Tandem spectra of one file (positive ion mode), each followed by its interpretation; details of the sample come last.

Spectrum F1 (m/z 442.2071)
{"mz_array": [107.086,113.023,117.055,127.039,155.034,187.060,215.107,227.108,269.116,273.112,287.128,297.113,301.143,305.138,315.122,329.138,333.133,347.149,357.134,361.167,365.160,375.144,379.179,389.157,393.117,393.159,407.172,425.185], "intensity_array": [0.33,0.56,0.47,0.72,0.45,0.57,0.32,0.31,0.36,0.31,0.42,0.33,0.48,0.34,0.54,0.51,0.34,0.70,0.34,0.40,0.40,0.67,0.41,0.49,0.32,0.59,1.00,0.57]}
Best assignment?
C21H32NO9+; most likely C21H28O9 as [M+NH4]+. No structure assigned. Confidence 0.95. RT = 6.6 min

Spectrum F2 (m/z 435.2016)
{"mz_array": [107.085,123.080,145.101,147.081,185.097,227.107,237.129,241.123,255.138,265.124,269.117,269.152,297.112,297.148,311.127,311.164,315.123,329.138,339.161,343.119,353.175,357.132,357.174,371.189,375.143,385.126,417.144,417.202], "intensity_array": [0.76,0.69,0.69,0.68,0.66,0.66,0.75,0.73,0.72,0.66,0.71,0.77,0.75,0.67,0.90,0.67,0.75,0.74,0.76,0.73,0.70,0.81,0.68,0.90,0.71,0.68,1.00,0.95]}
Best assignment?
Precursor loses C6H12O6 to 255.138. Best ion formula, uncertain: C23H31O8+. Confidence 0.81. RT = 6.6 min

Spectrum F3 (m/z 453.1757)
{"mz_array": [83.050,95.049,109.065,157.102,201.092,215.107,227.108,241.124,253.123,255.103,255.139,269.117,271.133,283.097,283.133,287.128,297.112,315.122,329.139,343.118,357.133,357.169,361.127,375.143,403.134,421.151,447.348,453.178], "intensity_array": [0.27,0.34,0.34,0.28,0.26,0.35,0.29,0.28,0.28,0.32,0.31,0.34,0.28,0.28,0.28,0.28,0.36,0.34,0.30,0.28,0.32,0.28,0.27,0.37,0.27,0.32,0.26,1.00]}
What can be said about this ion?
Precursor loses CH4O to 421.151. Assigned ions: 375.143 C20H23O7+, 315.122 C18H19O5+, 269.117 C17H17O3+, 215.107 C14H15O2+, 109.065 C7H9O+, 95.049 C6H7O+. Best ion formula, uncertain: C22H29O10+. Confidence 0.81. RT = 6.6 min

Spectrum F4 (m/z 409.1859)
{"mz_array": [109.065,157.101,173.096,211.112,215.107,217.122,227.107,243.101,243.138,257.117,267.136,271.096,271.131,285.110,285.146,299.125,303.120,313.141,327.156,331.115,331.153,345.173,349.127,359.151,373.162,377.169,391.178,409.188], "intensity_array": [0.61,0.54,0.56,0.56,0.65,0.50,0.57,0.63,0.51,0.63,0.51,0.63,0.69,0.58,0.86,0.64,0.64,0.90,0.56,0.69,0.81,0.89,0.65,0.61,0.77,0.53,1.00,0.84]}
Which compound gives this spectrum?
The ion is C21H29O8+. This scan alone may not settle the call. RT = 6.5 min

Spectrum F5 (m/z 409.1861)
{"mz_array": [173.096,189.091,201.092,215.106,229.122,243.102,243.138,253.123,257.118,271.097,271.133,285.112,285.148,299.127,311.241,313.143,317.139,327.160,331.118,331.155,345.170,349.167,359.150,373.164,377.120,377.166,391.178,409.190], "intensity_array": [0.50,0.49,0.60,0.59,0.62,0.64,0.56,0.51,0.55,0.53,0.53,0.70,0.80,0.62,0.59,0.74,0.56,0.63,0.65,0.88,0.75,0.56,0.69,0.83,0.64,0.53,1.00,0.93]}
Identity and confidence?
Precursor loses 2 H2O to 373.164, CH2O2 + H2O to 345.170, C6H12O6 to 229.122. Best ion formula, uncertain: C21H29O8+. Confidence 0.81. RT = 6.7 min

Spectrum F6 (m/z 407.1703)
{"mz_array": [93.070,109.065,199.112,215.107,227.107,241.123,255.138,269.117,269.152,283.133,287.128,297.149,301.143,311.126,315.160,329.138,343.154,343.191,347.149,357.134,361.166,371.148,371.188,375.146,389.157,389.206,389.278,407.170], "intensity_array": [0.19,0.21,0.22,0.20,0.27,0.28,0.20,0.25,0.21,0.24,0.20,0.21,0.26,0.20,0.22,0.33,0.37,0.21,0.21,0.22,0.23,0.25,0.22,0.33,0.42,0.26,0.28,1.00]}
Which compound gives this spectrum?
Precursor loses CH2O2 to 361.166, C2H4O2 to 347.149, CH2O2 + H2O to 343.154, C6H12O6 to 227.107. C21H27O8+; most likely C21H26O8 as [M+H]+. No structure assigned. Confidence 0.85. RT = 6.6 min

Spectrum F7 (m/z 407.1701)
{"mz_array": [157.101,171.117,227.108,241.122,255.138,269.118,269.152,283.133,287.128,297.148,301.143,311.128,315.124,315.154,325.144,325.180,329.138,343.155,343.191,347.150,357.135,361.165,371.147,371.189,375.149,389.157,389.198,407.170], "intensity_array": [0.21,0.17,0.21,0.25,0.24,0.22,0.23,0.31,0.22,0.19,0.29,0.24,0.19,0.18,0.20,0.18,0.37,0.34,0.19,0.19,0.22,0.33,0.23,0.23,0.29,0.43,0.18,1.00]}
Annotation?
Precursor loses CH2O2 to 361.165, C2H4O2 to 347.150, CH2O2 + H2O to 343.155, C6H12O6 to 227.108. C21H27O8+; most likely C21H26O8 as [M+H]+. No structure assigned. Confidence 0.75. RT = 6.5 min

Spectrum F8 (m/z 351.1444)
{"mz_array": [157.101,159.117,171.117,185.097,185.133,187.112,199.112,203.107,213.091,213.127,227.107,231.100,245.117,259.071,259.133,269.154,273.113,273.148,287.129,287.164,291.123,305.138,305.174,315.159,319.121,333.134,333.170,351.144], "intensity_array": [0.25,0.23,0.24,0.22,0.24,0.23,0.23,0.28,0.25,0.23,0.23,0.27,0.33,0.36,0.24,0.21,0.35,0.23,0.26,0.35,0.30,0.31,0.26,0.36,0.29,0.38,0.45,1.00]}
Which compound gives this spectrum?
Precursor loses H2O to 333.134, CH2O2 to 305.138, C2H4O2 to 291.123, CH2O2 + H2O to 287.129. Fragments: 333.134 C18H21O6+, 305.138 C17H21O5+, 291.123 C16H19O5+, 273.113 C16H17O4+, 245.117 C15H17O3+, 203.107 C13H15O2+. C18H23O7+; most likely C18H22O7 as [M+H]+. No structure assigned. Confidence 0.89. RT = 6.6 min

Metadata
Source given for the study: environmental samples
Instrument: Q-Exactive
Preparation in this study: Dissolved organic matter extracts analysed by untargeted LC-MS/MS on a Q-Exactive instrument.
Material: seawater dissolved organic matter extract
Method: Q-Exactive LC-MS/MS
Data set: DOM Scripps Pier - 02162016
